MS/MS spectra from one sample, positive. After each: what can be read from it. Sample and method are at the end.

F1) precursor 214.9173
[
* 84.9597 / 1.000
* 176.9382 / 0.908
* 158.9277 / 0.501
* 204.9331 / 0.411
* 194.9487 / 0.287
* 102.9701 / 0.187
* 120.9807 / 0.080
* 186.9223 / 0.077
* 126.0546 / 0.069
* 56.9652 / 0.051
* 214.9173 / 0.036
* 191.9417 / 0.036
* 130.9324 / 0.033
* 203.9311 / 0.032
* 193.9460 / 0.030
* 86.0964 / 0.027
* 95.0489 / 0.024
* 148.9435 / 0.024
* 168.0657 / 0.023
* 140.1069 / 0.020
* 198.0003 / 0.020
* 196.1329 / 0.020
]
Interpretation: Reads as inorganic or metal-containing ion. (p = 0.80). RT 125 s.

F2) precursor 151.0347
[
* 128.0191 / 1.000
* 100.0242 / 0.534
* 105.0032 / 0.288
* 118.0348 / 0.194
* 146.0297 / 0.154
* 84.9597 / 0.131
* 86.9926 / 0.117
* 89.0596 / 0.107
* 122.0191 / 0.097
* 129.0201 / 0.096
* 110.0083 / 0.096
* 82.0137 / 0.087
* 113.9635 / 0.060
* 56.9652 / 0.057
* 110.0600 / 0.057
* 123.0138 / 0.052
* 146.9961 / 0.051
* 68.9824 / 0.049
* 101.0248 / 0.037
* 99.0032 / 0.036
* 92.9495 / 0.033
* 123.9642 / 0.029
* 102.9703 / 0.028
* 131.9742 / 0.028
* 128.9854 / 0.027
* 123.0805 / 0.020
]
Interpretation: Reads as magnesium adduct ion (MgC5H7N2O2+). This scan alone may not settle the call. (p = 0.77). RT 117 s.

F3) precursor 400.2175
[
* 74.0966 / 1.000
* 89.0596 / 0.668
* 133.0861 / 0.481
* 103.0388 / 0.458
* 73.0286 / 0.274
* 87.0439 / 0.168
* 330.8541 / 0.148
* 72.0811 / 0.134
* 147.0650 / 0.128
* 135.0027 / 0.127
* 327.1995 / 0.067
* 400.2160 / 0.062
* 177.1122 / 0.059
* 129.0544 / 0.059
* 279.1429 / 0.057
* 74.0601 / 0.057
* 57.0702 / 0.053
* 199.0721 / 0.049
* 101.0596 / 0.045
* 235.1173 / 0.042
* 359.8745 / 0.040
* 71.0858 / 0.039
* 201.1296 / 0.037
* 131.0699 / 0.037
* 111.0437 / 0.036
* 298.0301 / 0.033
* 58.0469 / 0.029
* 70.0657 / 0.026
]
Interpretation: Tentative composition C17H30N5O6+. This scan alone may not settle the call. (p = 0.69). RT 124 s.

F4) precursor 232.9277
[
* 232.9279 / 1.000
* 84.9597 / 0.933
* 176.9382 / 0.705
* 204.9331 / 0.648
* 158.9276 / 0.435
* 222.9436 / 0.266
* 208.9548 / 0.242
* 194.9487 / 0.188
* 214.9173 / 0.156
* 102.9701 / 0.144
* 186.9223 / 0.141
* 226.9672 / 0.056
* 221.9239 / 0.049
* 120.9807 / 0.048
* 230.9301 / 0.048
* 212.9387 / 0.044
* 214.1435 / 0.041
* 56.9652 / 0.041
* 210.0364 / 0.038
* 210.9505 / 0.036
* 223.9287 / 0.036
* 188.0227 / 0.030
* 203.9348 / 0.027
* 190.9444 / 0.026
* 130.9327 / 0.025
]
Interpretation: Reads as inorganic or metal-containing ion. (p = 0.80). RT 118 s.

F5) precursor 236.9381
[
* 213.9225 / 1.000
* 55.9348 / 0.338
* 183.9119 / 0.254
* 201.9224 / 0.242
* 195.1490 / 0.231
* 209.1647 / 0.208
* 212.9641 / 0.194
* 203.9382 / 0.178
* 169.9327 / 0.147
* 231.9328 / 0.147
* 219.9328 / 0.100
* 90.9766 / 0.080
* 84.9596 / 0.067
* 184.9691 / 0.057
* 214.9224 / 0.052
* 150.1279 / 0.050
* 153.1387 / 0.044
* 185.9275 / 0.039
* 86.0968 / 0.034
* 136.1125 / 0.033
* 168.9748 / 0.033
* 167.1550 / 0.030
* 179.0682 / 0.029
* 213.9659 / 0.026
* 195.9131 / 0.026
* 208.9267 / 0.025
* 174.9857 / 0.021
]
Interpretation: Reads as inorganic or metal-containing ion. (p = 0.80). RT 123 s.

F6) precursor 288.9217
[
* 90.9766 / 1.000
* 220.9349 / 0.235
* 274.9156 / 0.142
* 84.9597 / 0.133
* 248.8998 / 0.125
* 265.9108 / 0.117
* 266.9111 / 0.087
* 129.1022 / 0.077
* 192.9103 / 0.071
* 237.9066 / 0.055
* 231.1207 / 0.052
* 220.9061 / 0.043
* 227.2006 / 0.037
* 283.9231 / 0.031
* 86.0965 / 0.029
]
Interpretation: Reads as inorganic or metal-containing ion. (p = 0.80). RT 120 s.

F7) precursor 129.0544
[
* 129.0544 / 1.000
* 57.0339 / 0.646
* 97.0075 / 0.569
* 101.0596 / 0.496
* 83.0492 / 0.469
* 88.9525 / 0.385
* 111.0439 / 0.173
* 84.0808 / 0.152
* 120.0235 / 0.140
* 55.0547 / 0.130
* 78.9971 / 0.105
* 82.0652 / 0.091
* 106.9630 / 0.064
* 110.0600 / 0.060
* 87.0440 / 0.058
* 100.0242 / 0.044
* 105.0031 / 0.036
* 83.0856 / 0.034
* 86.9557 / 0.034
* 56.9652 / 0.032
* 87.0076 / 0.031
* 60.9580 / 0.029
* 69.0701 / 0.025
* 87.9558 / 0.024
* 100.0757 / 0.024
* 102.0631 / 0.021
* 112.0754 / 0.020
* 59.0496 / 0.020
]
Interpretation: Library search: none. Formula: undetermined. Neutral losses: H2O to 111.0439, CO to 101.0596, CH2O2 to 83.0492, C2H2O3 to 55.0547. By mass alone: 101.0596 C5H9O2+, 83.0492 C5H7O+, 57.0339 C3H5O+. RT 119 s.

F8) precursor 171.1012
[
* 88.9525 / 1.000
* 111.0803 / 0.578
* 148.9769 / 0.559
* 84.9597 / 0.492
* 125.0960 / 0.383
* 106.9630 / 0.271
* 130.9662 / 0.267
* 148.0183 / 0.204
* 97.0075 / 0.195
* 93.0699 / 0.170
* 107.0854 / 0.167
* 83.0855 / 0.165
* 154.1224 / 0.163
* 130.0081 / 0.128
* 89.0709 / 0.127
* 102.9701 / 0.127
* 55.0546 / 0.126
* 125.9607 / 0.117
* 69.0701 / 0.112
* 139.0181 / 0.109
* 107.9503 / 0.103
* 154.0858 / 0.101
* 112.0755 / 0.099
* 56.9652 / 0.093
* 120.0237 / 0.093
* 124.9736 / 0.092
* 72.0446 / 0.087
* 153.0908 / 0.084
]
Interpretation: C9H15O3+; most likely C9H14O3 as [M+H]+. No structure assigned. Some main peaks are unassigned, so the spectrum may be mixed. RT 123 s.

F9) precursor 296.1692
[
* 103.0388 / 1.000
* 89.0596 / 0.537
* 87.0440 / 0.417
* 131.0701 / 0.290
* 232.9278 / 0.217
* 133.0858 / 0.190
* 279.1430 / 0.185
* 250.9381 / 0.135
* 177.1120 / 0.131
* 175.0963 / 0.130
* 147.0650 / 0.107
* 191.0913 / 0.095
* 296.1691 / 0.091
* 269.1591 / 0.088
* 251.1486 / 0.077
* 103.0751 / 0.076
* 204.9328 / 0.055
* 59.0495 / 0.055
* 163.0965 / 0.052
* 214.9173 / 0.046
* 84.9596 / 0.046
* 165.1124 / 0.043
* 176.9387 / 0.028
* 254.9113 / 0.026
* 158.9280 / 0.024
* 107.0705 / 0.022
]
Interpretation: Tentatively 1,4,7,10,13,16-hexaoxacyclooctadecan-2-one, O=C1COCCOCCOCCOCCOCCO1 (C12H22O7, [M+NH4]+). (p = 0.64). RT 121 s.
Ranked candidates for C12H22O7 [M+NH4]+: 0.64 1,4,7,10,13,16-hexaoxacyclooctadecan-2-one, O=C1COCCOCCOCCOCCOCCO1 | 0.36 not listed

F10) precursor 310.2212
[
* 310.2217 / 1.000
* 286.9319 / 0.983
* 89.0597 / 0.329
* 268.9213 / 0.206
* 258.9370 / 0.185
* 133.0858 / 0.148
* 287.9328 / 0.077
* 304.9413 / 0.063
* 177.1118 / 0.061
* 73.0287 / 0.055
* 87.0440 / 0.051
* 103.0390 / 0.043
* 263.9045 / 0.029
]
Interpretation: Tentative composition C14H32NO6+. This scan alone may not settle the call. RT 127 s.

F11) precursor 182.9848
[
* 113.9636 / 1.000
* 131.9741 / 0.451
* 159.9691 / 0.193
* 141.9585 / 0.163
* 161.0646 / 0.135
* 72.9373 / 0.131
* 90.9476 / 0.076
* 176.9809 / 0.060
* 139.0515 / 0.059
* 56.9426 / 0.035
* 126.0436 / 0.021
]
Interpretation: Reads as inorganic or metal-containing ion. (p = 0.80). RT 131 s.

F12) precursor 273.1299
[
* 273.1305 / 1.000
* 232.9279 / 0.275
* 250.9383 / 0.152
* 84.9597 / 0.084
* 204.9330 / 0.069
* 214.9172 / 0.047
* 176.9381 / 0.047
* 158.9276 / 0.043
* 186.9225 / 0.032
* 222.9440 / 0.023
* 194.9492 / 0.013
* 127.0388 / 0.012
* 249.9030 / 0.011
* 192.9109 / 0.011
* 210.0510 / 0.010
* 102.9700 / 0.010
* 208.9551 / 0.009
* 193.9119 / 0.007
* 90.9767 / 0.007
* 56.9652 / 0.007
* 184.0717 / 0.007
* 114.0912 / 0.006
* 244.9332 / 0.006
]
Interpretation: Reads as inorganic or metal-containing ion. (p = 0.80). RT 119 s.

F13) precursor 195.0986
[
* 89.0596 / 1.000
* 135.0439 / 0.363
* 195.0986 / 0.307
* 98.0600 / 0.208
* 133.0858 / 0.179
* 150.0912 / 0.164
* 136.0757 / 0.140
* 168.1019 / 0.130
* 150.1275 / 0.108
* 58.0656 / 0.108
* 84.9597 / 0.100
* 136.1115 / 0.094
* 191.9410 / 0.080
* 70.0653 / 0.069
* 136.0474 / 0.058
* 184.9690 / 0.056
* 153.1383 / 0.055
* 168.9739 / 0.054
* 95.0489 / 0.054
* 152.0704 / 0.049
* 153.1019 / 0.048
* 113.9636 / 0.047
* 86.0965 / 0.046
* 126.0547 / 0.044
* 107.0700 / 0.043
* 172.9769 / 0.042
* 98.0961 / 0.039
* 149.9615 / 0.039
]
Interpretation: Tentative composition C9H16NaO3+. This ion alone may not settle the call. RT 119 s.

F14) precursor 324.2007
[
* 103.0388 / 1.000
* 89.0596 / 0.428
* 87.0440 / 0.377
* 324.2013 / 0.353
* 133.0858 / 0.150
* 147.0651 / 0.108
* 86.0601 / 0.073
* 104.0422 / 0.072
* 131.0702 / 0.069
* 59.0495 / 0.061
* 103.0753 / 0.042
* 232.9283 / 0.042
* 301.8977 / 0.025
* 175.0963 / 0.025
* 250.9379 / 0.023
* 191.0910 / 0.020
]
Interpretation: Tentatively Hexaethylene glycol, OCCOCCOCCOCCOCCOCCO (C12H26O7, [M+CH3CN+H]+). This ion alone may not settle the call. (p = 0.53). RT 122 s.

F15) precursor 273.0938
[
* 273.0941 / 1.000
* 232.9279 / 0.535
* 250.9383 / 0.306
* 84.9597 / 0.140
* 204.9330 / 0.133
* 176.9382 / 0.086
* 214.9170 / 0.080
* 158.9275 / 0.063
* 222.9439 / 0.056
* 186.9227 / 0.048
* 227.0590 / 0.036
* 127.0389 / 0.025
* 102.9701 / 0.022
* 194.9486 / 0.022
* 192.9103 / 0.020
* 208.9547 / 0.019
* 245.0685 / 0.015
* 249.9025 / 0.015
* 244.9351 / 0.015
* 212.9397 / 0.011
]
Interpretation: Reads as inorganic or metal-containing ion. (p = 0.80). RT 124 s.

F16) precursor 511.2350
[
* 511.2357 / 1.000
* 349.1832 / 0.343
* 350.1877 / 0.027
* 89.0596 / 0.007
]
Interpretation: C20H40NaO13+; most likely C20H40O13 as [M+Na]+. No structure assigned. Class: Organooxygen compounds. This ion alone may not settle the call. (p = 0.90). RT 117 s.

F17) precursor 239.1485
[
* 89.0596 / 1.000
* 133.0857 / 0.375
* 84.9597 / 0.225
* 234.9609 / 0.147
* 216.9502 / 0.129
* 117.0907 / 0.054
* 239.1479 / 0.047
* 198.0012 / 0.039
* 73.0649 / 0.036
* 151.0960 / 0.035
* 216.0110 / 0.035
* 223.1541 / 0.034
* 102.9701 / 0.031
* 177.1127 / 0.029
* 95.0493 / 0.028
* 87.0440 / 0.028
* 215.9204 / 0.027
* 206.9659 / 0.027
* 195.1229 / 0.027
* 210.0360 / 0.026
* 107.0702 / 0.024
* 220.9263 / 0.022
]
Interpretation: Likely pentaethylene glycol, OCCOCCOCCOCCOCCO (C10H22O6, [M+H]+). Class: Organooxygen compounds. (p = 0.87). RT 121 s.
Ranked candidates for C10H22O6 [M+H]+: 0.87 pentaethylene glycol, OCCOCCOCCOCCOCCO | 0.13 not listed

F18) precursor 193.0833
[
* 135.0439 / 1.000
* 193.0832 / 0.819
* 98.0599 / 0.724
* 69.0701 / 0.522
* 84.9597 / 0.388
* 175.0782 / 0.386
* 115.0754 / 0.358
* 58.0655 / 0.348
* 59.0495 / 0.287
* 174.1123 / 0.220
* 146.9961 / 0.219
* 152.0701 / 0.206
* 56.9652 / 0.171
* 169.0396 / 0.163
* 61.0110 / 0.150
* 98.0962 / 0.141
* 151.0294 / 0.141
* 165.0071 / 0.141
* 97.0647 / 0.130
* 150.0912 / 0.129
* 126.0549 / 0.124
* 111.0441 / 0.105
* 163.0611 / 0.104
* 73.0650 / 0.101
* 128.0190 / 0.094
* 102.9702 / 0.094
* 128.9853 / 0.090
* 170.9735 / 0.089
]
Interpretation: The ion is C9H14NaO3+. This ion alone may not settle the call. RT 119 s.

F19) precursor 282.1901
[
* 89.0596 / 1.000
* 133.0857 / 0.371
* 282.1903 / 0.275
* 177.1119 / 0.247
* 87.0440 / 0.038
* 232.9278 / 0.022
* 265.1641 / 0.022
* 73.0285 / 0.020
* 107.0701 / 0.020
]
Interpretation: Likely 18-Crown-6, C1COCCOCCOCCOCCOCCO1 (C12H24O6, [M+NH4]+). Class: Organooxygen compounds. (p = 0.79). RT 125 s.
Ranked candidates for C12H24O6 [M+NH4]+: 0.79 18-Crown-6, C1COCCOCCOCCOCCOCCO1 | 0.21 not listed

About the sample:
Sample origin: Homo sapiens
Mass spectrometer: Q Exactive
Study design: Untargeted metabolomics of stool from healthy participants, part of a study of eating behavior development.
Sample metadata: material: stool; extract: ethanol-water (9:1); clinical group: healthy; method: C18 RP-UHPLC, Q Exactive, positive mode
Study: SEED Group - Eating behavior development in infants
